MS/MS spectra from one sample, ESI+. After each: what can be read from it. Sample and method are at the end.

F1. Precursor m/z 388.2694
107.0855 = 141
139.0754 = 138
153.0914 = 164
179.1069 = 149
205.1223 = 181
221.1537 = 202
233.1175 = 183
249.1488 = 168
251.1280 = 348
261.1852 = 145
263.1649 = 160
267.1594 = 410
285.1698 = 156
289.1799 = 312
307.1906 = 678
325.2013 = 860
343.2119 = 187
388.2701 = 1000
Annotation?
Tentative composition C20H38NO6+. (p = 0.52). It comes off at 5.5 min.
Annotated peaks: 388.2701 C20H38NO6+ precursor | 343.2119 C18H31O6+ | 325.2013 C18H29O5+ | 307.1906 C18H27O4+ | 289.1799 C18H25O3+ | 285.1698 C15H25O5+ | 261.1852 C17H25O2+ | 205.1223 C13H17O2+ | 179.1069 C11H15O2+ | 153.0914 C9H13O2+ | 139.0754 C8H11O2+ | 107.0855 C8H11+

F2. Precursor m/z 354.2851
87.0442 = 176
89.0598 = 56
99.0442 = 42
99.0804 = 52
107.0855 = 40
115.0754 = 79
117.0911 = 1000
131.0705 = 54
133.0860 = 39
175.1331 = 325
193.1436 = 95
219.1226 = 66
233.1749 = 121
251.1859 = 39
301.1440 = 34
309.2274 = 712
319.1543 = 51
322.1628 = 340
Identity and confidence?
Tentative composition C17H40NO6+. (p = 0.56). It comes off at 5.6 min.
Annotated peaks: 309.2274 C15H33O6+ | 193.1436 C9H21O4+ | 175.1331 C9H19O3+ | 131.0705 C6H11O3+ | 117.0911 C6H13O2+ | 115.0754 C6H11O2+ | 107.0855 C8H11+ | 99.0804 C6H11O+ | 99.0442 C5H7O2+ | 89.0598 C4H9O2+ | 87.0442 C4H7O2+

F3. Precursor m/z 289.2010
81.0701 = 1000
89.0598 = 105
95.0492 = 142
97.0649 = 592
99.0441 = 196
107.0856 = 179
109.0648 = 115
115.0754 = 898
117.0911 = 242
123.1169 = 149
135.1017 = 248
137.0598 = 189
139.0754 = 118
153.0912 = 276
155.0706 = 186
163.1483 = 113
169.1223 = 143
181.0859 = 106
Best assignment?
Tentative composition C15H29O5+. (p = 0.87). It comes off at 5.6 min.
Annotated peaks: 169.1223 C10H17O2+ | 163.1483 C12H19+ | 155.0706 C8H11O3+ | 153.0912 C9H13O2+ | 139.0754 C8H11O2+ | 137.0598 C8H9O2+ | 135.1017 C6H15O3+ | 123.1169 C9H15+ | 117.0911 C6H13O2+ | 115.0754 C6H11O2+ | 109.0648 C7H9O+ | 107.0856 C8H11+ | 99.0441 C5H7O2+ | 97.0649 C6H9O+ | 95.0492 C6H7O+ | 89.0598 C4H9O2+ | 81.0701 C6H9+

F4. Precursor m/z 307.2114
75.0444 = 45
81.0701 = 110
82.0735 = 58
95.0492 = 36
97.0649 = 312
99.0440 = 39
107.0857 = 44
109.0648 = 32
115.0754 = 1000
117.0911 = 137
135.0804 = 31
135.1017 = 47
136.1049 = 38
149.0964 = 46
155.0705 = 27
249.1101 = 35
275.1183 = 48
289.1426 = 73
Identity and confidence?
C15H31O6+; most likely C15H30O6 as [M+H]+. No structure assigned. (p = 0.81). It comes off at 5.6 min.
Annotated peaks: 149.0964 C10H13O+ | 135.1017 C6H15O3+ | 117.0911 C6H13O2+ | 115.0754 C6H11O2+ | 107.0857 C8H11+ | 97.0649 C6H9O+ | 81.0701 C6H9+ | 75.0444 C3H7O2+

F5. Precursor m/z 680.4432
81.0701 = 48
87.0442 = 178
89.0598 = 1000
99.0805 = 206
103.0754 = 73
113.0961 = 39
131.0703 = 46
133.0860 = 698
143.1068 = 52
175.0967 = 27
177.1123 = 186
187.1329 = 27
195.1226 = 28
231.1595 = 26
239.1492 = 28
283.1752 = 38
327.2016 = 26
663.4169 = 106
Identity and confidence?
[M+NH4]+ of C30H62O15; a weak lead is OCCOCCOCCOCCOCCOCCOCCCCOCCOCCOCCOCCOCCOCCOCCO or something close to it. (p = 0.52). It comes off at 5.6 min.
Annotated peaks: 663.4169 C30H63O15+ | 177.1123 C8H17O4+ | 143.1068 C8H15O2+ | 133.0860 C6H13O3+ | 131.0703 C6H11O3+ | 103.0754 C5H11O2+ | 99.0805 C6H11O+ | 89.0598 C4H9O2+ | 87.0442 C4H7O2+ | 81.0701 C6H9+
Chance of each structure for C30H62O15 [M+NH4]+: CCOCCOCCOCCOCCOCCOCCOCCOCCOCCOCCOCCOCCOCCOCCO, p=30% | OCCOCCOCCOCCOCCOCCOCCCCOCCOCCOCCOCCOCCOCCOCCO, p=17% | something else, p=53%

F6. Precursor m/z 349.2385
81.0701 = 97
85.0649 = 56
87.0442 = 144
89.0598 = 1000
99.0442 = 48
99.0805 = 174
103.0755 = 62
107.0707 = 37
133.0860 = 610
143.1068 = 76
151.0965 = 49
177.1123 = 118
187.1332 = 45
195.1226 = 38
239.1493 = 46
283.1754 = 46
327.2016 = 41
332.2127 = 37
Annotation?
Tentative composition C21H33O4+. (p = 0.71). It comes off at 5.7 min.
Annotated peaks: 187.1332 C10H19O3+ | 151.0965 C6H15O4+ | 143.1068 C8H15O2+ | 103.0755 C5H11O2+ | 99.0805 C6H11O+ | 99.0442 C5H7O2+ | 87.0442 C4H7O2+ | 85.0649 C5H9O+ | 81.0701 C6H9+

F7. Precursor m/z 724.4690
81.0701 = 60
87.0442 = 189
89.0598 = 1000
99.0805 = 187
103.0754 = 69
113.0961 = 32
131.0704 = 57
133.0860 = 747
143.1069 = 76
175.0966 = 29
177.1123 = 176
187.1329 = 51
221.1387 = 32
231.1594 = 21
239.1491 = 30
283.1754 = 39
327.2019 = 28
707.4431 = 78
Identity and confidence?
Tentative composition C32H70NO16+. (p = 0.59). It comes off at 5.8 min.
Annotated peaks: 707.4431 C32H67O16+ | 187.1329 C10H19O3+ | 177.1123 C8H17O4+ | 143.1069 C8H15O2+ | 133.0860 C6H13O3+ | 131.0704 C6H11O3+ | 103.0754 C5H11O2+ | 99.0805 C6H11O+ | 89.0598 C4H9O2+ | 87.0442 C4H7O2+ | 81.0701 C6H9+
Chance of each structure for C32H66O16 [M+NH4]+: OCCOCCOCCOCCOCCOCCOCCOCCCCOCCOCCOCCOCCOCCOCCOCCO (in silico), p=11% | CCOCCOCCOCCOCCOCCOCCOCCOCCOCCOCCOCCOCCOCCOCCOCCO, p=4% | something else, p=85%

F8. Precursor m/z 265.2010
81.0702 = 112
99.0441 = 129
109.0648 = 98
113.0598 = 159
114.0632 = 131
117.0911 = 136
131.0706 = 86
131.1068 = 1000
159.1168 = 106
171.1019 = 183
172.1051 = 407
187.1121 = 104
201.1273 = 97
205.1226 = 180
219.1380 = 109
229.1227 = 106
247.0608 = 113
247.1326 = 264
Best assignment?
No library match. No confident formula. By mass alone: 131.1068 C7H15O2+, 117.0911 C6H13O2+. It comes off at 5.8 min.

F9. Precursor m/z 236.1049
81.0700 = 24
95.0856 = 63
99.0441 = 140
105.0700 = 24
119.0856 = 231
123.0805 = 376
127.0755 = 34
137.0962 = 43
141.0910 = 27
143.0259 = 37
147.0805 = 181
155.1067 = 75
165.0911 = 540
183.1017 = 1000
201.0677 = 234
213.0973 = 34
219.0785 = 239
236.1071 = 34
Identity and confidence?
Ion formula C10H19ClNO3+; adduct and structure open. (p = 0.97). It comes off at 5.9 min.
Annotated peaks: 236.1071 C10H19ClNO3+ precursor | 219.0785 C10H16ClO3+ | 201.0677 C10H14ClO2+ | 155.1067 C9H15O2+ | 137.0962 C9H13O+ | 123.0805 C8H11O+ | 119.0856 C9H11+ | 99.0441 C5H7O2+ | 95.0856 C7H11+

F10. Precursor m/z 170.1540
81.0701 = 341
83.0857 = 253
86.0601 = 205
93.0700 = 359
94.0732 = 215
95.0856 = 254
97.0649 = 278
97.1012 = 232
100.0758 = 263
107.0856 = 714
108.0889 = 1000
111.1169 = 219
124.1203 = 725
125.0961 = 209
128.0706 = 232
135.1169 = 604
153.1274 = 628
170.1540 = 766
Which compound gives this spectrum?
C10H20NO+; most likely C10H19NO as [M+H]+. No structure assigned. (p = 0.88). It comes off at 5.9 min.
Annotated peaks: 170.1540 C10H20NO+ precursor | 153.1274 C10H17O+ | 135.1169 C10H15+ | 125.0961 C8H13O+ | 111.1169 C8H15+ | 107.0856 C8H11+ | 100.0758 C5H10NO+ | 97.1012 C7H13+ | 97.0649 C6H9O+ | 95.0856 C7H11+ | 93.0700 C7H9+ | 86.0601 C4H8NO+ | 83.0857 C6H11+ | 81.0701 C6H9+

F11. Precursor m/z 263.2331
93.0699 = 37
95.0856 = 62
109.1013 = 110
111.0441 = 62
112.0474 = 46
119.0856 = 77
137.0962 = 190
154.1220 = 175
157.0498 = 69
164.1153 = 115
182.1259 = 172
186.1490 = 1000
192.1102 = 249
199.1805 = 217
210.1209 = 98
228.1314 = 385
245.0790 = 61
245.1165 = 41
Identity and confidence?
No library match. No confident formula. It comes off at 5.9 min.

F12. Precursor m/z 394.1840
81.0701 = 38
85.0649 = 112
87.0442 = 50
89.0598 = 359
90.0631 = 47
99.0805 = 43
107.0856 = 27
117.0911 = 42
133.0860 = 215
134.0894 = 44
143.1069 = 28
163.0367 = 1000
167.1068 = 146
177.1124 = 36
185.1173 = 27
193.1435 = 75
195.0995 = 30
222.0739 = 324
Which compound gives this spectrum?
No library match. Candidate ion formulas, none certain: C18H29NNaO7+, score 0.11. By mass alone: 167.1068 C10H15O2+, 133.0860 C6H13O3+, 89.0598 C4H9O2+, 87.0442 C4H7O2+, 85.0649 C5H9O+. Possible markers: 133.0860 (polyethylene glycol unit), 89.0598 (polyethylene glycol unit). It comes off at 5.9 min.

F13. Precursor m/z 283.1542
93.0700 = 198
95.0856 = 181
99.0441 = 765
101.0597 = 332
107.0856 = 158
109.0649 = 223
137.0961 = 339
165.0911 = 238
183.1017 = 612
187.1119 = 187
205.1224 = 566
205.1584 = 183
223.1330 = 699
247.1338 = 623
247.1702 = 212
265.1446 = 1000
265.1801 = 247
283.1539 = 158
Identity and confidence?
C15H23O5+; most likely C15H22O5 as [M+H]+. No structure assigned. (p = 0.81). It comes off at 6.1 min.
Annotated peaks: 283.1539 C15H23O5+ precursor | 265.1446 C15H21O4+ | 247.1338 C15H19O3+ | 223.1330 C13H19O3+ | 205.1584 C14H21O+ | 205.1224 C13H17O2+ | 187.1119 C13H15O+ | 183.1017 C10H15O3+ | 165.0911 C10H13O2+ | 137.0961 C9H13O+ | 109.0649 C7H9O+ | 107.0856 C8H11+ | 101.0597 C5H9O2+ | 99.0441 C5H7O2+ | 95.0856 C7H11+ | 93.0700 C7H9+
Chance of each structure for C15H22O5 [M+H]+: 2,5,8,11,14-Pentadecanepentone, CC(=O)CCC(=O)CCC(=O)CCC(=O)CCC(C)=O, p=7% | CC1CCC2C(C)(C=O)OC3OC4(C)CCC1C32OO4, p=5% | artemisinin, CC1CCC2C(C)C(=O)OC3OC4(C)CCC1C32OO4, p=5% | something else, p=83%

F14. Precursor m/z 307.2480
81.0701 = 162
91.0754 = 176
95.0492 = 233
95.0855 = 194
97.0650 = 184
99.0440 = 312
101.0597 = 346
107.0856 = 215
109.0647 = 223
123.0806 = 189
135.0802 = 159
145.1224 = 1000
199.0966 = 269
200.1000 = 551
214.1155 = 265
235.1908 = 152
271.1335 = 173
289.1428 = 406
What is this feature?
Tentative composition C16H35O5+. This scan alone may not settle the call. (p = 0.78). It comes off at 6.1 min.
Annotated peaks: 235.1908 C12H27O4+ | 145.1224 C8H17O2+ | 135.0802 C9H11O+ | 123.0806 C8H11O+ | 109.0647 C7H9O+ | 107.0856 C8H11+ | 101.0597 C5H9O2+ | 99.0440 C5H7O2+ | 97.0650 C6H9O+ | 95.0855 C7H11+ | 95.0492 C6H7O+ | 91.0754 C4H11O2+ | 81.0701 C6H9+

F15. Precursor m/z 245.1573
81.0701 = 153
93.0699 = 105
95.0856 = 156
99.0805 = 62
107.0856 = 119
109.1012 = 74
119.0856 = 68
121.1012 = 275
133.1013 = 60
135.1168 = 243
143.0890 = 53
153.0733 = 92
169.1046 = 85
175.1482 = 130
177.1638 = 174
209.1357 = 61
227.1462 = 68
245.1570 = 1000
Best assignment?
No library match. Candidate ion formulas, none certain: C13H25O2S+, score 0.87. Assuming C13H25O2S+: peaks explained: 227.1462 C13H23OS+, 209.1357 C13H21S+, 177.1638 C13H21+, 175.1482 C13H19+, 169.1046 C10H17S+, 143.0890 C8H15S+, 135.1168 C10H15+, 133.1013 C10H13+, 121.1012 C9H13+, 119.0856 C9H11+, 109.1012 C8H13+, 107.0856 C8H11+, 99.0805 C6H11O+, 95.0856 C7H11+, 93.0699 C7H9+, 81.0701 C6H9+. Losses from the precursor: H2O to 227.1462, 2 H2O to 209.1357. It comes off at 6.1 min.

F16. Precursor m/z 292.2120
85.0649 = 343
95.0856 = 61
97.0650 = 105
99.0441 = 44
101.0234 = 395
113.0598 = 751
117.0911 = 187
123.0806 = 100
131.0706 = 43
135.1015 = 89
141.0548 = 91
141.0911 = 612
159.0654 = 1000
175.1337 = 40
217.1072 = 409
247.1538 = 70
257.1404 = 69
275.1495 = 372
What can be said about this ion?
Tentative composition C14H30NO5+. This scan alone may not settle the call. (p = 0.75). It comes off at 6.2 min.
Annotated peaks: 247.1538 C12H23O5+ | 175.1337 C9H19O3+ | 159.0654 C7H11O4+ | 141.0911 C8H13O2+ | 141.0548 C7H9O3+ | 135.1015 C6H15O3+ | 131.0706 C6H11O3+ | 123.0806 C8H11O+ | 117.0911 C6H13O2+ | 113.0598 C6H9O2+ | 101.0234 C4H5O3+ | 99.0441 C5H7O2+ | 97.0650 C6H9O+ | 95.0856 C7H11+ | 85.0649 C5H9O+

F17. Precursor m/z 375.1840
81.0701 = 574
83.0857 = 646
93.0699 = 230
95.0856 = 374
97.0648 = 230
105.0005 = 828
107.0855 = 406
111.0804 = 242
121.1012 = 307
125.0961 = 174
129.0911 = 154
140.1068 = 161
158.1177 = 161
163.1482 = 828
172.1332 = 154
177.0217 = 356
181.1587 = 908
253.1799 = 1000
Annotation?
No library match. No confident formula. By mass alone: 172.1332 C9H18NO2+, 163.1482 C12H19+, 158.1177 C8H16NO2+, 140.1068 C8H14NO+, 129.0911 C7H13O2+, 125.0961 C8H13O+, 121.1012 C9H13+, 111.0804 C7H11O+, 107.0855 C8H11+, 97.0648 C6H9O+, 95.0856 C7H11+, 93.0699 C7H9+, 83.0857 C6H11+, 81.0701 C6H9+. It comes off at 6.2 min.

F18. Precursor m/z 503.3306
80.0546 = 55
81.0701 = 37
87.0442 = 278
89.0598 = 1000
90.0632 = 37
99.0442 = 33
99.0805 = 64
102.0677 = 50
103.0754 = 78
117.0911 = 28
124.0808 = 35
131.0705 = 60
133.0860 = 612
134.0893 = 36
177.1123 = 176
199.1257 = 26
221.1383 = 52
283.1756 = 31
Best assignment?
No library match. No confident formula. By mass alone: 133.0860 C6H13O3+, 131.0705 C6H11O3+, 103.0754 C5H11O2+, 99.0805 C6H11O+, 89.0598 C4H9O2+, 87.0442 C4H7O2+. Possible markers: 133.0860 (polyethylene glycol unit), 89.0598 (polyethylene glycol unit). It comes off at 6.3 min.

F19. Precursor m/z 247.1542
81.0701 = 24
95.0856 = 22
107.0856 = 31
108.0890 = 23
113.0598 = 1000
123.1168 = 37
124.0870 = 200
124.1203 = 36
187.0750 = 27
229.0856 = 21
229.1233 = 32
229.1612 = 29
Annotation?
C12H23O5+; most likely C12H22O5 as [M+H]+. No structure assigned. (p = 0.77). It comes off at 6.3 min.
Annotated peaks: 113.0598 C6H9O2+

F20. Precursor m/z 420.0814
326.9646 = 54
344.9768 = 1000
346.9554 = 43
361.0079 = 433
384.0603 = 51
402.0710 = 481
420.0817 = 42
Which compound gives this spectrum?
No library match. No confident formula. Losses from the precursor: H2O to 402.0710, C3H9N to 361.0079. It comes off at 6.3 min.

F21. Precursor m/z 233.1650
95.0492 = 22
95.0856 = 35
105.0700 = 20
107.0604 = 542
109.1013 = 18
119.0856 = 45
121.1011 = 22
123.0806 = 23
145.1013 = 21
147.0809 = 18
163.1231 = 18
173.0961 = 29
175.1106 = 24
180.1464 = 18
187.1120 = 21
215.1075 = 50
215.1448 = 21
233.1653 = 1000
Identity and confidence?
Tentative composition C14H21N2O+. (p = 0.75). It comes off at 6.3 min.
Annotated peaks: 233.1653 C14H21N2O+ precursor | 173.0961 C12H13O+ | 123.0806 C8H11O+ | 121.1011 C9H13+ | 119.0856 C9H11+ | 107.0604 C6H7N2+ | 95.0856 C7H11+ | 95.0492 C6H7O+

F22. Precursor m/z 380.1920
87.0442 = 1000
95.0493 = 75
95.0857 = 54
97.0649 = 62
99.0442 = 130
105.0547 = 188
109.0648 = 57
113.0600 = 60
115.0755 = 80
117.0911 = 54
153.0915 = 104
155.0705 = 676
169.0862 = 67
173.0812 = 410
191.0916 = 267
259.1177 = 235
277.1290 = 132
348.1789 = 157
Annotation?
[M+NH4]+ of C16H26O9; a weak lead is CC(O)CC(=O)OC(C)CC(=O)OC(C)CC(=O)OC(C)CC(=O)O or something close to it. (p = 0.51). It comes off at 6.3 min.
Annotated peaks: 277.1290 C12H21O7+ | 259.1177 C12H19O6+ | 191.0916 C8H15O5+ | 173.0812 C8H13O4+ | 169.0862 C9H13O3+ | 155.0705 C8H11O3+ | 153.0915 C9H13O2+ | 117.0911 C6H13O2+ | 115.0755 C6H11O2+ | 113.0600 C6H9O2+ | 109.0648 C7H9O+ | 105.0547 C4H9O3+ | 99.0442 C5H7O2+ | 97.0649 C6H9O+ | 95.0857 C7H11+ | 95.0493 C6H7O+ | 87.0442 C4H7O2+
Chance of each structure for C16H26O9 [M+NH4]+: CC(O)CC(=O)OC(C)CC(=O)OC(C)CC(=O)OC(C)CC(=O)O, p=33% | something else, p=67%

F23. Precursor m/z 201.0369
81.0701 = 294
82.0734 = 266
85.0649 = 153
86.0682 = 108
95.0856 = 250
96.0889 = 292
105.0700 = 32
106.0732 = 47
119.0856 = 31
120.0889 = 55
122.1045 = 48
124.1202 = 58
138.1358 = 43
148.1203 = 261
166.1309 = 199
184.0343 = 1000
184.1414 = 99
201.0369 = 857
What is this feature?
Ion formula C12H9OS+; adduct and structure open. This scan alone may not settle the call. It comes off at 6.4 min.

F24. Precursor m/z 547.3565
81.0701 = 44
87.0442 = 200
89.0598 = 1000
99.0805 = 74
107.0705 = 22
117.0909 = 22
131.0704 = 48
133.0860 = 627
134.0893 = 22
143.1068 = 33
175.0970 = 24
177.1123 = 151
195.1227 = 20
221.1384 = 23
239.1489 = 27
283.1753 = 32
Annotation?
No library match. No confident formula. By mass alone: 133.0860 C6H13O3+, 99.0805 C6H11O+, 89.0598 C4H9O2+, 87.0442 C4H7O2+. Possible markers: 133.0860 (polyethylene glycol unit), 89.0598 (polyethylene glycol unit). It comes off at 6.4 min.

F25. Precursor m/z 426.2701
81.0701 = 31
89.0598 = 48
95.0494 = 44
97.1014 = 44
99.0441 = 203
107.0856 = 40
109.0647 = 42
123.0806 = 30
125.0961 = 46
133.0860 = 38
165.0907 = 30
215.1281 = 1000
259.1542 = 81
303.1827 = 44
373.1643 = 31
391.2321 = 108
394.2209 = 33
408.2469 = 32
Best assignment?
C19H40NO9+; most likely C19H36O9 as [M+NH4]+. No structure assigned. (p = 0.83). It comes off at 6.5 min.
Annotated peaks: 391.2321 C19H35O8+ | 215.1281 C11H19O4+ | 125.0961 C8H13O+ | 109.0647 C7H9O+ | 107.0856 C8H11+ | 99.0441 C5H7O2+ | 97.1014 C7H13+ | 95.0494 C6H7O+ | 89.0598 C4H9O2+
Chance of each structure for C19H36O9 [M+NH4]+: O=C(O)CCCCCCCC(=O)OCCOCCOCCOCCOCCO (in silico), p=16% | something else, p=84%

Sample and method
Source given for the study: environmental samples
Instrument: Q Exactive
Study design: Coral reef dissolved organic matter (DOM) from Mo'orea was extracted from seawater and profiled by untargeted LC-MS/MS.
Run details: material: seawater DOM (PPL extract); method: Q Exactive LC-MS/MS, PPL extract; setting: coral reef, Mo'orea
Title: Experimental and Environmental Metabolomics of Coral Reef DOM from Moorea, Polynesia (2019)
